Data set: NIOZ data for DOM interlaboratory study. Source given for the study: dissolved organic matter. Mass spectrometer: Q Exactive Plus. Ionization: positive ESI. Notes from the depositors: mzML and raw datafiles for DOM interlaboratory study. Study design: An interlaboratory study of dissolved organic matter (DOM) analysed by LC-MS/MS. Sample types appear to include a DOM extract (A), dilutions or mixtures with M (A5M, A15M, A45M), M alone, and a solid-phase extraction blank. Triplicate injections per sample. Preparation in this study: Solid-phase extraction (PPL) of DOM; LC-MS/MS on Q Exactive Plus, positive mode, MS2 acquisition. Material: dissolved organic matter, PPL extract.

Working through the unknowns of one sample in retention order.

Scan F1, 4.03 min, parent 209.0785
93.070/16 C7H9+; 95.050/9 C6H7O+; 107.086/16 C8H11+; 109.065/9 C7H9O+; 111.044/9 C6H7O2+ (C3H7NaO2 lost); 121.065/23 C8H9O+ (CH5NaO3 lost); 121.101/12; 135.081/24 C9H11O+ (H3NaO3 lost); 149.060/30 C9H9O2+ (H5NaO2 lost); 149.096/25; 163.075/24; 163.112/13; 167.070/10 C9H11O3+ (H3NaO lost); 181.085/11; 181.100/11; 191.069/11 C9H12NaO3+ (H2O lost); 191.104/11; 209.079/100 C9H14NaO4+ (precursor)
Call: Best ion formula, uncertain: C9H14NaO4+.

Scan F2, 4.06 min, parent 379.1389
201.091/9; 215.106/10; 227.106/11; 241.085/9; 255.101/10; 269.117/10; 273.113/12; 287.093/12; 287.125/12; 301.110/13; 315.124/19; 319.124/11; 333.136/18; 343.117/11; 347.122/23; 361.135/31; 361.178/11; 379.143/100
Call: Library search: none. No confident formula. Precursor loses CH2O2 to 333.136, CH2O2 + H2O to 315.124.

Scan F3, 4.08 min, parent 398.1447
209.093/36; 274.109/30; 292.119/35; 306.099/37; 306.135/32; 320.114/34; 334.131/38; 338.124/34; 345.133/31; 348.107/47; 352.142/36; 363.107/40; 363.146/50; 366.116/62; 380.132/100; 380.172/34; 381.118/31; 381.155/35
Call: Best ion formula, uncertain: C18H24NO9+.

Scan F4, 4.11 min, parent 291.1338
120.081/9 C8H10N+; 124.076/8 C7H10NO+; 157.101/6 C12H13+; 180.102/6 C10H14NO2+; 185.096/8 C13H13O+; 189.090/6; 203.105/7; 217.083/7; 231.102/6 C14H15O3+ (CH4N2O lost); 231.113/6 C13H15N2O2+ (C2H4O2 lost); 245.120/9; 245.127/9; 246.112/10 C14H16NO3+ (CH3NO lost); 248.128/7 C14H18NO3+ (HNCO lost); 259.107/8; 273.121/15; 274.107/10; 291.133/100 C15H19N2O4+ (precursor)
Call: Best ion formula, uncertain: C15H19N2O4+.

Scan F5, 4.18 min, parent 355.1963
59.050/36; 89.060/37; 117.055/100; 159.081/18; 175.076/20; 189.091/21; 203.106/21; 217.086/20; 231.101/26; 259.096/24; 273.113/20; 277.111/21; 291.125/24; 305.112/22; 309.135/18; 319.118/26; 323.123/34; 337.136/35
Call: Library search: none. No confident formula. Small ions: 117.055 C5H9O3+, 89.060 C4H9O2+.

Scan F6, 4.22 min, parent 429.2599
70.066/27 C4H8N+; 72.081/14 C4H10N+; 86.097/18 C5H12N+; 109.065/15 C7H9O+; 119.086/17 C9H11+; 130.086/19 C6H12NO2+; 149.060/16 C9H9O2+; 166.087/21 C9H12NO2+; 167.070/14 C9H11O3+; 201.090/14; 259.098/14; 333.097/17; 351.107/18; 365.126/14; 383.149/14; 393.240/49 C21H33N2O5+ (2 H2O lost); 411.143/15; 411.249/100 C21H35N2O6+ (H2O lost)
Call: C21H37N2O7+; most likely C21H36N2O7 as [M+H]+. No structure assigned. This scan alone may not settle the call.

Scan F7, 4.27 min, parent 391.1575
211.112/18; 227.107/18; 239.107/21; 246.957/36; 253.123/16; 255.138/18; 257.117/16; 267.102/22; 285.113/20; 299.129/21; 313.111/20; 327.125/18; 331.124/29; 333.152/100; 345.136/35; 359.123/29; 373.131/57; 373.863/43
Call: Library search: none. No confident formula. Precursor loses C6H6 to 313.111.

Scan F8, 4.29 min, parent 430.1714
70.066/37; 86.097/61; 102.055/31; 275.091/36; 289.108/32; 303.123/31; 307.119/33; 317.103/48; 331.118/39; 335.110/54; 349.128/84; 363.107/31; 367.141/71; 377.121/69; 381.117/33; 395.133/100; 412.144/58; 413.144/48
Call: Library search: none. No confident formula. Small ions: 102.055 C4H8NO2+, 86.097 C5H12N+, 70.066 C4H8N+.

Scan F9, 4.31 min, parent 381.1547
189.090/44; 213.090/46; 215.107/45 C14H15O2+; 217.086/43 C13H13O3+; 231.101/50; 241.086/40; 259.096/55; 273.113/54 C16H17O4+; 287.092/48 C16H15O5+ (C3H10O3 lost); 291.124/41 C16H19O5+ (C3H6O3 lost); 301.108/44 C17H17O5+ (C2H8O3 lost); 305.104/63 C16H17O6+ (C3H8O2 lost); 319.118/65 C17H19O6+ (C2H6O2 lost); 323.117/51; 337.131/57; 347.112/49; 351.116/43; 365.125/100
Call: C19H25O8+; most likely C19H24O8 as [M+H]+. No structure assigned.

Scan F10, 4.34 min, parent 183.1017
71.050/21 C4H7O+; 81.070/22 C6H9+; 95.050/22 C6H7O+ (C4H8O2 lost); 95.086/44 C7H11+ (C3H4O3 lost); 109.065/28 C7H9O+ (C3H6O2 lost); 109.101/20 C8H13+ (C2H2O3 lost); 113.060/29 C6H9O2+ (C4H6O lost); 113.964/56; 119.086/26 C9H11+ (CH2O2 + H2O lost); 123.044/21 C7H7O2+ (C3H8O lost); 123.081/89 C8H11O+ (C2H4O2 lost); 131.974/100; 137.096/47 C9H13O+ (CH2O2 lost); 141.091/53 C8H13O2+ (C2H2O lost); 155.086/20; 159.969/35; 165.091/55 C10H13O2+ (H2O lost); 183.102/75 C10H15O3+ (precursor)
Call: C10H15O3+; most likely C10H14O3 as [M+H]+. No structure assigned.

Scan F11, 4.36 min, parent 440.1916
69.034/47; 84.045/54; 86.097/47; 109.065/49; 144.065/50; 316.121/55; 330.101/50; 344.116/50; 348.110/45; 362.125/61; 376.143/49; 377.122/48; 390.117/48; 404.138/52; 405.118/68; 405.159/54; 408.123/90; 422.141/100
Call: Best ion formula, uncertain: C21H30NO9+.

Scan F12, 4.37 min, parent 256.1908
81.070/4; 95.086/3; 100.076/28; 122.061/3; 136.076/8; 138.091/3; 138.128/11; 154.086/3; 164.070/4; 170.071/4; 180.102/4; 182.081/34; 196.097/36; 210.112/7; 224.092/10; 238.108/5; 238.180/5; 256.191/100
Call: The ion is C14H26NO3+.

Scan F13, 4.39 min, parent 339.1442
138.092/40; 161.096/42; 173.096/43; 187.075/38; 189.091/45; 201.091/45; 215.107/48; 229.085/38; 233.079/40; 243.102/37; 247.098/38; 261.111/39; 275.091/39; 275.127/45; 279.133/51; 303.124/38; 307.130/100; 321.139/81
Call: C17H23O7+; most likely C17H22O7 as [M+H]+. No structure assigned.

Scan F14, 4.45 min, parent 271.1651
86.097/6 C5H12N+; 98.060/100 C5H8NO+; 109.065/2; 151.076/4 C9H11O2+; 165.091/2; 179.071/3; 183.117/3; 193.086/4 C11H13O3+ (C2H10N2O lost); 197.097/3; 211.075/3; 211.097/3; 211.112/4; 211.144/68 C11H19N2O2+ (C2H4O2 lost); 225.093/3; 225.129/3; 239.092/3; 243.100/3; 271.166/47 C13H23N2O4+ (precursor)
Call: Best ion formula, uncertain: C13H23N2O4+. Class: Carboxylic acids and derivatives.

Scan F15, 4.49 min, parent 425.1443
201.091/16 C13H13O2+; 215.107/14 C14H15O2+; 227.107/14 C15H15O2+; 243.102/15 C15H15O3+; 255.102/15 C16H15O3+; 269.117/14 C17H17O3+; 283.097/15 C17H15O4+; 301.107/23 C17H17O5+; 319.121/15; 329.104/20; 333.138/14; 347.115/29; 361.129/27 C19H21O7+ (CH2O2 + H2O lost); 375.110/16; 379.145/14; 393.121/28; 407.132/41; 425.144/100 C20H25O10+ (precursor)
Call: C20H25O10+; most likely C20H24O10 as [M+H]+. No structure assigned.

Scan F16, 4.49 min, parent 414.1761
84.045/37; 86.097/40; 105.978/88; 110.939/70; 145.062/39; 153.981/52; 271.024/40; 273.112/37 C16H17O4+; 315.122/40; 319.119/42 C17H19O6+ (C2H9NO3 lost); 333.133/75 C18H21O6+ (CH7NO3 lost); 347.113/38 C18H19O7+ (CH9NO2 lost); 351.144/55 C18H23O7+ (CH5NO2 lost); 361.127/82; 379.101/37; 379.141/100 C19H23O8+ (H2O + NH3 lost); 396.126/44; 397.153/69
Call: Best ion formula, uncertain: C19H28NO9+. Another ion of the same compound would help confirm this.

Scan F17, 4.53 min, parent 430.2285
59.050/22 C3H7O+; 86.097/5; 89.060/5 C4H9O2+; 103.039/49 C4H7O3+; 103.076/10 C5H11O2+; 117.055/100 C5H9O3+; 147.065/5 C6H11O4+; 161.081/13 C7H13O4+; 289.107/5; 317.101/4; 335.112/6; 349.128/8; 367.138/8; 377.121/6; 395.131/12; 412.143/4; 413.143/6; 430.229/20 C17H36NO11+ (precursor)
Call: Tentatively COC(=O)COCCOCCOCCOCCOCCOCCOCC(=O)O (C17H32O11, [M+NH4]+). Class: Carboxylic acids and derivatives.
Possible structures for C17H32O11 [M+NH4]+ (probability): COC(=O)COCCOCCOCCOCCOCCOCCOCC(=O)O 52%; something else 48%

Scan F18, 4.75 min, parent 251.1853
57.034/7 C3H5O+; 59.050/100 C3H7O+; 117.091/15 C6H13O2+; 119.086/5 C9H11+; 135.081/6 C9H11O+; 145.101/6; 149.096/5 C10H13O+; 159.081/5; 163.075/9; 163.112/5 C11H15O+ (CH12O4 lost); 173.096/5; 177.091/8; 191.070/12; 191.105/9; 205.085/9; 205.122/7; 233.077/5; 233.113/6
Call: Tentatively Tetrapropylene glycol, CC(O)COC(C)COC(C)COC(C)CO (C12H26O5, [M+H]+). Class: Organooxygen compounds.
Possible structures for C12H26O5 [M+H]+ (probability): Tetrapropylene glycol, CC(O)COC(C)COC(C)COC(C)CO 51%; CC(O)COC(C)COCC(C)OCC(C)O 5%; something else 44%

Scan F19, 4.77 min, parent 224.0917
56.966/9; 122.060/13 C7H8NO+; 136.076/26 C8H10NO+ (C3H4O3 lost); 138.091/9 C8H12NO+ (C3H2O3 lost); 150.055/10 C8H8NO2+ (C3H6O2 lost); 155.975/13; 164.070/41 C9H10NO2+ (C2H4O2 lost); 164.106/21; 168.089/16; 168.103/10 C9H14NO2+ (C2O2 lost); 178.121/12; 182.080/9; 192.065/68 C10H10NO3+ (CH4O lost); 196.097/51 C10H14NO3+ (CO lost); 200.973/12; 206.117/24; 215.178/48; 224.093/100 C11H14NO4+ (precursor)
Call: Best ion formula, uncertain: C11H14NO4+. This spectrum alone may not be enough to confirm it.

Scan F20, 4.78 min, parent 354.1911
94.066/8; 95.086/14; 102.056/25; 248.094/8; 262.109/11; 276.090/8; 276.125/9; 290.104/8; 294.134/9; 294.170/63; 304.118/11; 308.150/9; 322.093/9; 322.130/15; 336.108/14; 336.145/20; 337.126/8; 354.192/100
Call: Best ion formula, uncertain: C18H28NO6+. This spectrum alone may not be enough to confirm it.

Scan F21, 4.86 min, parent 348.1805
146.096/13 C10H12N+; 172.111/9; 187.135/20 C13H17N+•; 188.142/7; 200.144/39 C14H18N+; 214.158/8; 258.150/6 C16H20NO2+ (C3H6O3 lost); 272.201/24; 286.181/6 C18H24NO2+ (CH2O3 lost); 288.125/9; 302.142/9; 302.210/19; 304.191/81 C18H26NO3+ (CO2 lost); 316.082/6; 316.121/7; 330.136/12; 330.175/11; 348.180/100 C19H26NO5+ (precursor)
Call: Best ion formula, uncertain: C19H26NO5+.

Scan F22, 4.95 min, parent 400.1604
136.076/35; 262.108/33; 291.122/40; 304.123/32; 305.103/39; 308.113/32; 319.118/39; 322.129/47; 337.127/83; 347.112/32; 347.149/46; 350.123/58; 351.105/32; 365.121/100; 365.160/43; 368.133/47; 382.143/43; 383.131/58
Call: Best ion formula, uncertain: C18H26NO9+.

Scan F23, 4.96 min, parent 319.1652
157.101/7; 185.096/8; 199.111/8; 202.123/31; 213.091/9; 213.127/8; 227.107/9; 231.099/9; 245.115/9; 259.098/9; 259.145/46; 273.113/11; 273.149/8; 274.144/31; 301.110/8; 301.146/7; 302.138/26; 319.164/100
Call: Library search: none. No confident formula. Precursor loses CH3NO to 274.144, C2H4O2 to 259.145. Small ions: 157.101 C12H13+.

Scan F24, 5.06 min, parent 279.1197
119.086/4 C9H11+; 159.081/6 C11H11O+; 173.096/8 C12H13O+; 177.091/5 C11H13O2+; 187.075/4 C12H11O2+ (CH9NaO3 lost); 187.112/4 C13H15O+ (H5NaO4 lost); 191.105/12 C10H16NaO2+ (C3H4O3 lost); 201.090/5; 205.082/4; 205.122/4 C11H18NaO2+ (C2H2O3 lost); 215.107/4; 219.064/4 C10H12NaO4+ (C3H8O lost); 219.100/8 C11H16NaO3+ (C2H4O2 lost); 220.133/7; 229.099/5; 233.115/11 C12H18NaO3+ (CH2O2 lost); 261.112/7; 279.120/100 C13H20NaO5+ (precursor)
Call: C13H20NaO5+; most likely C13H20O5 as [M+Na]+. No structure assigned. Another ion of the same compound would help confirm this.

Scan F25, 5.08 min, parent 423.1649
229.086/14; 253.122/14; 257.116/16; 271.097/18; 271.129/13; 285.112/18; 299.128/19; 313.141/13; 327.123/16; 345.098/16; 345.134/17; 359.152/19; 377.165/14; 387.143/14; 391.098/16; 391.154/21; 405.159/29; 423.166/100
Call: C21H27O9+; most likely C21H26O9 as [M+H]+. No structure assigned.
